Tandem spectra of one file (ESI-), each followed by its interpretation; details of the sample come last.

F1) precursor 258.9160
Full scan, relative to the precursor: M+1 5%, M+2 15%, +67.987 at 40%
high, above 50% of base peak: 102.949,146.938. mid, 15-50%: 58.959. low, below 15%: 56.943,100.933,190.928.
Likely inorganic or metal-containing ion. Elutes at 0.3 min. Collision energy 35.

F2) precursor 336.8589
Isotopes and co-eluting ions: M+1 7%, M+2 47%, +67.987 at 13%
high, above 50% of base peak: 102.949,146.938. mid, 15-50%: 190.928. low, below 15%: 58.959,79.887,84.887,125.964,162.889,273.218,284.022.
Likely inorganic or metal-containing ion. Elutes at 0.3 min. Collision energy 35.

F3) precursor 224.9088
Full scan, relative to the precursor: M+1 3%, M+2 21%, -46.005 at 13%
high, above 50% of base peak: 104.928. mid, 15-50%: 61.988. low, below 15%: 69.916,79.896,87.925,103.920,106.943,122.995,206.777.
Likely inorganic or metal-containing ion. This scan alone may not settle the call. Elutes at 0.3 min. Collision energy 35.

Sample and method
Organism: Vibrio cholerae
Acquired on: Thermo Fusion Orbitrap
Sample: material: bacterial cells; strain: N16961 background; method: rp neg; sample source: Bacterial origin; factor: mutanat
Title: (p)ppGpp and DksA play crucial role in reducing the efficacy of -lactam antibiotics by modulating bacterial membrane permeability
